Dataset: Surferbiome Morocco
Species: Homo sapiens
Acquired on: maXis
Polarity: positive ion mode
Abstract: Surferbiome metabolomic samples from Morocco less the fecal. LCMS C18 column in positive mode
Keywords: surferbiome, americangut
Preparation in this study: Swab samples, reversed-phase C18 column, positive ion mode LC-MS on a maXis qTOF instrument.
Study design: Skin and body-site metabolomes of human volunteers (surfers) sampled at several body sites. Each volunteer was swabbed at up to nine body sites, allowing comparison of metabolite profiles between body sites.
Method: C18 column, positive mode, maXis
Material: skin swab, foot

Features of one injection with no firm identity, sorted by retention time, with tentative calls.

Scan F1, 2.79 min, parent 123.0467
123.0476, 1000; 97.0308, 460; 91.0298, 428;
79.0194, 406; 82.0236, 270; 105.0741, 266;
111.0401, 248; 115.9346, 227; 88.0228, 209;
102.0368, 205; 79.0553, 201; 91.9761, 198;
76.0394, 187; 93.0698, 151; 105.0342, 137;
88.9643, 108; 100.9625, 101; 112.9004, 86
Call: Small ions: 97.0308 C5H5O2+, 79.0553 C6H7+.

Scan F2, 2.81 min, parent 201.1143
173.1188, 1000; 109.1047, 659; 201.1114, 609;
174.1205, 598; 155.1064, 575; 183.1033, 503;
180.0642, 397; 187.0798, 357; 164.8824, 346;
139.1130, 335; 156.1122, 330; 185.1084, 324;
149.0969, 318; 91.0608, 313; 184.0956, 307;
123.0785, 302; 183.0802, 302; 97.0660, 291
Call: Mass differences fit H2O to 183.1033, CO to 173.1188.

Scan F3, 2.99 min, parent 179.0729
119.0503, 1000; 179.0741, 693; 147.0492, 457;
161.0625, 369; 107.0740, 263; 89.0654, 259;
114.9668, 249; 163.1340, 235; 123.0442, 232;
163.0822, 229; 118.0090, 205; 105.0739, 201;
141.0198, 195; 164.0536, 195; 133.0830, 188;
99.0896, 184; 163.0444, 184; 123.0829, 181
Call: Mass differences fit H2O to 161.0625, C2H4O2 to 119.0503. Small ions: 123.0829 C8H11O+.

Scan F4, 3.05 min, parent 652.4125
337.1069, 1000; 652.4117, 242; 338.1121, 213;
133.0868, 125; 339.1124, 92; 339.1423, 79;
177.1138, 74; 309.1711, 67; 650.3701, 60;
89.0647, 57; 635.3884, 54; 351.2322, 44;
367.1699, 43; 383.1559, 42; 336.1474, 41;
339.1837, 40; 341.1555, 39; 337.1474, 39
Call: Unknown.

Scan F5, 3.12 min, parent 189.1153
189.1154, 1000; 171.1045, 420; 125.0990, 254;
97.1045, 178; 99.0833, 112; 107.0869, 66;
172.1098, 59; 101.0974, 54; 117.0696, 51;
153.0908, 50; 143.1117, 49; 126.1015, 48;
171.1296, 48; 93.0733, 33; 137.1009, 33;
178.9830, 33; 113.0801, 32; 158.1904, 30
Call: Tentative composition C9H17O4+.

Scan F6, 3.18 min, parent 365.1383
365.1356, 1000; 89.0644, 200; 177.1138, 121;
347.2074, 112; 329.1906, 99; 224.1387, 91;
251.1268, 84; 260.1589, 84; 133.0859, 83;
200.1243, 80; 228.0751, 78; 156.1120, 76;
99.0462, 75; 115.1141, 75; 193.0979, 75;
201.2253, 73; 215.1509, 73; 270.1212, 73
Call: Ion formula C20H22NaO5+; adduct and structure open. This ion alone may not settle the call.

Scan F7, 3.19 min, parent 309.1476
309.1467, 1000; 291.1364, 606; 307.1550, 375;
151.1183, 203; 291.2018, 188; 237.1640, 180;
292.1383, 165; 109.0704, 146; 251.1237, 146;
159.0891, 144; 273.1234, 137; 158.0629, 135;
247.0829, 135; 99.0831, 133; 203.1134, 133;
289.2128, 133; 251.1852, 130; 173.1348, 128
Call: Tentative composition C15H21N2O5+. A better scan would help confirm this.

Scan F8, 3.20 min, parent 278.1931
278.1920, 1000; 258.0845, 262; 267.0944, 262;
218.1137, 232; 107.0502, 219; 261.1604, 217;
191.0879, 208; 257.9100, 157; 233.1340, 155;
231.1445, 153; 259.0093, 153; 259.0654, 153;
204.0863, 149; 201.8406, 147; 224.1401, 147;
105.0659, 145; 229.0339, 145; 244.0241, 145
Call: Tentative composition C20H24N+. A better scan would help confirm this. Much of the strong signal is not assigned to this ion.
